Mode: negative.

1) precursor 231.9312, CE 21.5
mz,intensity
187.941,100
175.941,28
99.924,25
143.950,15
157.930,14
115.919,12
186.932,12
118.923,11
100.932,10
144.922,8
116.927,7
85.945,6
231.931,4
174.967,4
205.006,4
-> Reads as inorganic or metal-containing ion. Observed at 0.1 min.

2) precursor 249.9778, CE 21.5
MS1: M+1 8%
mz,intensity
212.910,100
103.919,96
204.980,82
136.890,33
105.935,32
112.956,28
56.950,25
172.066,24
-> Reads as inorganic or metal-containing ion. Observed at 0.1 min.

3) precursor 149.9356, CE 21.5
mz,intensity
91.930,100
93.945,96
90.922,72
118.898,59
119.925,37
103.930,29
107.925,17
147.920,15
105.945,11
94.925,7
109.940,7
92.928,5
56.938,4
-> Reads as inorganic or metal-containing ion. Observed at 0.1 min.

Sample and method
Species: Solanum lycopersicum
Instrument: Thermo Q Exactive Plus Orbitrap
Material: roots
Strain: Moneymaker
Method: C30 reversed phase, negative mode
Extract: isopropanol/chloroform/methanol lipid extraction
Treatment: control (no waterlogging)
Sample: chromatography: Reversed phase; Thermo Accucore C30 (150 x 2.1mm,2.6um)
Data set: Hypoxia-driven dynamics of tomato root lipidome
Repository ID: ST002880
